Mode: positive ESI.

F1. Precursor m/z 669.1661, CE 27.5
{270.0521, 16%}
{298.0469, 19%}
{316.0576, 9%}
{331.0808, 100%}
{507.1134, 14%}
Likely COc1cc(-c2cc(=O)c3c(O)cc(OC4OC(C(=O)O)C(O)C(O)C4O)cc3o2)cc(OC)c1OC1OC(CO)C(O)C(O)C1O or a close isomer (C29H32O18, [M+H]+). Likely class: Flavonoids. Confidence 0.71.
Annotated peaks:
- 270.0521 C15H10O5+•
- 298.0469 C16H10O6+•
- 331.0808 C17H15O7+
- 507.1134 C23H23O13+

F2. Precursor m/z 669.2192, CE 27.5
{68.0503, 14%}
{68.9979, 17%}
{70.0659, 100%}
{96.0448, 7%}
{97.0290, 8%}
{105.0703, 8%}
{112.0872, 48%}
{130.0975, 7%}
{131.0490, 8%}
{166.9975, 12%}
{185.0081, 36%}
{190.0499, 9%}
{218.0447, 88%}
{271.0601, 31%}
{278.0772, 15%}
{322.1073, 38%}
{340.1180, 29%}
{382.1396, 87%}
Low-mass fragments fit 130.0975 C5H12N3O+, 112.0872 C5H10N3+, 105.0703 C8H9+, 97.0290 C5H5O2+, 96.0448 C5H6NO+.

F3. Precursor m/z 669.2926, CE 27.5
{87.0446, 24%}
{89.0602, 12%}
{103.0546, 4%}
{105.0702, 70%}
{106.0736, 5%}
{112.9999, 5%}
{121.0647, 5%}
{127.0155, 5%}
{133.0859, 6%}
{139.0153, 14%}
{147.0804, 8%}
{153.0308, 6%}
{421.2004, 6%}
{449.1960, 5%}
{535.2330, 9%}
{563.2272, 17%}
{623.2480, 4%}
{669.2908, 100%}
Low-mass fragments fit 133.0859 C6H13O3+, 121.0647 C8H9O+, 105.0702 C8H9+, 103.0546 C8H7+, 89.0602 C4H9O2+, 87.0446 C4H7O2+. Possible markers: 89.0602 (polyethylene glycol unit).

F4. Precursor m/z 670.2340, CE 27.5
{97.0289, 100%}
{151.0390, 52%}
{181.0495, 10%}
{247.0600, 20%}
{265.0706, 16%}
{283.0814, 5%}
Ion C30H40NO16+, likely [M+NH4]+ of C30H36O16; structure open. Confidence 0.72.
Annotated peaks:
- 97.0289 C5H5O2+
- 151.0390 C8H7O3+
- 181.0495 C9H9O4+
- 247.0600 C13H11O5+
- 265.0706 C13H13O6+
- 283.0814 C13H15O7+

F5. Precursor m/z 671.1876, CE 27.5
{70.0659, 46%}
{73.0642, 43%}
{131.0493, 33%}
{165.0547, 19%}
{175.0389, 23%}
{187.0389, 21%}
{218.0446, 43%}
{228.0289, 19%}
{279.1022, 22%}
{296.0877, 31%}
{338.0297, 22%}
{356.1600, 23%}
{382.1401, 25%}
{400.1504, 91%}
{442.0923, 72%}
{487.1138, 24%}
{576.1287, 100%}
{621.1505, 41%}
Unknown.

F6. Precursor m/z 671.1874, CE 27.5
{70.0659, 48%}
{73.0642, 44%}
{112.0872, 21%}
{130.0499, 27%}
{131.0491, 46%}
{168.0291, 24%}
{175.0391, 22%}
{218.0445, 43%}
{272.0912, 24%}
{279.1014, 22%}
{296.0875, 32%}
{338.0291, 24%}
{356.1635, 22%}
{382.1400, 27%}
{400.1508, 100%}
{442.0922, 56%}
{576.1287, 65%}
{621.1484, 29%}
Low-mass fragments fit 130.0499 C5H8NO3+, 112.0872 C5H10N3+.

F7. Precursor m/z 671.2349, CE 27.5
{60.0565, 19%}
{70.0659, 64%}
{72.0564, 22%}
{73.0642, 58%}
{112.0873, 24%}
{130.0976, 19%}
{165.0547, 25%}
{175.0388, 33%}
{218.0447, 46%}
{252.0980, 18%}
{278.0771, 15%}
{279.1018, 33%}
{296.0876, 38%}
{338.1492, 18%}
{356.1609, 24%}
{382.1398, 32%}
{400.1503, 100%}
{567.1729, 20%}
Low-mass fragments fit 130.0976 C5H12N3O+, 112.0873 C5H10N3+.

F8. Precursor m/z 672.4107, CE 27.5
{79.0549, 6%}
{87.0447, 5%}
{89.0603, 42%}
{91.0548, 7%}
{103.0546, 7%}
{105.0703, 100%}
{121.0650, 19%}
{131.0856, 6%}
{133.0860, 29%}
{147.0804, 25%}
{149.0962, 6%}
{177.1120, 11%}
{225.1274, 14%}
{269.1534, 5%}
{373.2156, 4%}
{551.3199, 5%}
Ion C38H58NO9+, likely [M+NH4]+ of C38H54O9; structure open. Confidence 0.73.
Annotated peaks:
- 79.0549 C6H7+
- 87.0447 C4H7O2+
- 91.0548 C7H7+
- 103.0546 C8H7+
- 105.0703 C8H9+
- 121.0650 C8H9O+
- 131.0856 C10H11+
- 147.0804 C10H11O+
- 149.0962 C10H13O+
- 225.1274 C16H17O+
- 269.1534 C18H21O2+
Candidates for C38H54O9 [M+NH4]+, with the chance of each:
- CC(OCCOCCOCCOCCOCCOCCOCCOCCOc1ccc(C(C)c2ccccc2)cc1)c1ccccc1 (in silico) 0.15
- none of these 0.85

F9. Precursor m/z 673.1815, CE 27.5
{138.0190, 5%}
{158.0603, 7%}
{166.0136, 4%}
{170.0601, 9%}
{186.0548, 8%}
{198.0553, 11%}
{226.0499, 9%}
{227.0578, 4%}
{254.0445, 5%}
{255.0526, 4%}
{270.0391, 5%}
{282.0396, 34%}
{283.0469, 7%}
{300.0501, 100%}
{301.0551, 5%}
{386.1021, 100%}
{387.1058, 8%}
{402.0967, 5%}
Candidate ion formulas, none certain: C38H29N2O10+ (94% of fragment height).

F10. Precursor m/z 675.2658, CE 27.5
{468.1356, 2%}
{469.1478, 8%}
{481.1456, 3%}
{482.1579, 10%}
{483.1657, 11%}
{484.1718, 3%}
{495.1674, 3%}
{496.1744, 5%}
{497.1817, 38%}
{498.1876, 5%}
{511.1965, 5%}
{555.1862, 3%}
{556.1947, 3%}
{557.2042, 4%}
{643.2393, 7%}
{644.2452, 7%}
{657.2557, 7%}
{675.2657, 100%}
Candidate ion formulas, none certain: C35H39N4O10+ (94% of fragment height). Neutral losses: H2O to 657.2557, CH4O to 643.2393.

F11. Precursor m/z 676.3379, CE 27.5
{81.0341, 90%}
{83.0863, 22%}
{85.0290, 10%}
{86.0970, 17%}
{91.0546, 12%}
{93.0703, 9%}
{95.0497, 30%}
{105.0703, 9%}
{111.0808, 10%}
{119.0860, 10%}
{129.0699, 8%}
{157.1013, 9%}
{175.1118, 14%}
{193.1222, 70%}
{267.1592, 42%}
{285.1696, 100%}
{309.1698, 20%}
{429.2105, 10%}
Candidate ion formulas, none certain: C28H54NO17+ (91% of fragment height); C41H46N3O6+ (95% of fragment height). Under C28H54NO17+: peaks explained: 309.1698 C17H25O5+, 285.1696 C15H25O5+, 267.1592 C15H23O4+, 193.1222 C12H17O2+, 175.1118 C12H15O+, 157.1013 C12H13+, 129.0699 C10H9+, 119.0860 C9H11+, 111.0808 C7H11O+, 105.0703 C8H9+, 95.0497 C6H7O+, 93.0703 C7H9+, 91.0546 C7H7+, 85.0290 C4H5O2+, 83.0863 C6H11+, 81.0341 C5H5O+.

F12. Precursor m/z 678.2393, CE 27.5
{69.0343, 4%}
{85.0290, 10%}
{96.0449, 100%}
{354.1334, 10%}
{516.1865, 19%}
Ion C32H40NO15+, likely [M+H]+ of C32H39NO15; structure open. Confidence 0.75.
Annotated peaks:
- 69.0343 C4H5O+
- 85.0290 C4H5O2+
- 96.0449 C5H6NO+
- 354.1334 C20H20NO5+
- 516.1865 C26H30NO10+

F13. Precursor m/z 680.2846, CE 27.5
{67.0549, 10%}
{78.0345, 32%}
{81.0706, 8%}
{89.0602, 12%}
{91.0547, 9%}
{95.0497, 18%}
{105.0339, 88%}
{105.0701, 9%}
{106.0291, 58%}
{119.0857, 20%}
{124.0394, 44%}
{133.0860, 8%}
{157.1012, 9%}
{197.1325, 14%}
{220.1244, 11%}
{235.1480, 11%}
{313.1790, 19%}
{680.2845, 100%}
[M+H]+ of C40H41NO9; best candidate, uncertain: CC1=CCC(OC(=O)c2ccccc2)C2C1(C)C(OC(=O)c1cccnc1)C(OC(=O)c1ccccc1)C1(C)OC3(CCC21C)COC(=O)C3. Likely class: Prenol lipids. Confidence 0.68.
Annotated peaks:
- 67.0549 C5H7+
- 78.0345 C5H4N+
- 81.0706 C6H9+
- 91.0547 C7H7+
- 95.0497 C6H7O+
- 105.0339 C7H5O+
- 105.0701 C8H9+
- 106.0291 C6H4NO+
- 119.0857 C9H11+
- 124.0394 C6H6NO2+
- 157.1012 C12H13+
- 197.1325 C15H17+
- 220.1244 C17H16+•
- 235.1480 C18H19+
- 680.2845 C40H42NO9+ (precursor)
Candidates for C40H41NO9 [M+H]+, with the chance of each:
- CC1=CCC(OC(=O)c2ccccc2)C2C1(C)C(OC(=O)c1cccnc1)C(OC(=O)c1ccccc1)C1(C)OC3(CCC21C)COC(=O)C3 0.68
- none of these 0.32

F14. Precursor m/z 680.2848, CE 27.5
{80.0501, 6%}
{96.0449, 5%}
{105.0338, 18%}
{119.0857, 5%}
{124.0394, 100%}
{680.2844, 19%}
Tentatively CC1=CCC(OC(=O)c2ccccc2)C2C1(C)C(OC(=O)c1cccnc1)C(OC(=O)c1ccccc1)C1(C)OC3(CCC21C)COC(=O)C3 or a related isomer (C40H41NO9, [M+H]+). Confidence 0.50.
Annotated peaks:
- 80.0501 C5H6N+
- 96.0449 C5H6NO+
- 105.0338 C7H5O+
- 119.0857 C9H11+
- 124.0394 C6H6NO2+
- 680.2844 C40H42NO9+ (precursor)
Candidates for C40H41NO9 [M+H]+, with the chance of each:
- CC1=CCC(OC(=O)c2ccccc2)C2C1(C)C(OC(=O)c1cccnc1)C(OC(=O)c1ccccc1)C1(C)OC3(CCC21C)COC(=O)C3 0.22
- none of these 0.78

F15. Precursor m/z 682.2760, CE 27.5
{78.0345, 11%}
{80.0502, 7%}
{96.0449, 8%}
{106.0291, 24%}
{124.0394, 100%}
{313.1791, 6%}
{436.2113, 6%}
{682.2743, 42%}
Tentatively CC1=CCC(OC(=O)c2cccnc2)C2C1(C)C(OC(=O)c1cccnc1)C(OC(=O)c1cccnc1)C1(C)OC3(CCC21C)COC(=O)C3 or a related isomer (C38H39N3O9, [M+H]+). Confidence 0.50.
Annotated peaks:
- 78.0345 C5H4N+
- 80.0502 C5H6N+
- 96.0449 C5H6NO+
- 106.0291 C6H4NO+
- 124.0394 C6H6NO2+
- 436.2113 C26H30NO5+
- 682.2743 C38H40N3O9+ (precursor)
Candidates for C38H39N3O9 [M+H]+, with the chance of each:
- CC1=CCC(OC(=O)c2cccnc2)C2C1(C)C(OC(=O)c1cccnc1)C(OC(=O)c1cccnc1)C1(C)OC3(CCC21C)COC(=O)C3 0.10
- 6,7-Di-O-nicotinoylscutebarbatine G, (rel), CC1=CCCC2C1(C)C(OC(=O)c1cccnc1)C(OC(=O)c1cccnc1)C1(C)OC3(COC(=O)C3)CC(OC(=O)c3cccnc3)C21C 0.09
- none of these 0.81

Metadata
Organism listed for the study: Scutellaria barbata
MS platform: Q Exactive
Data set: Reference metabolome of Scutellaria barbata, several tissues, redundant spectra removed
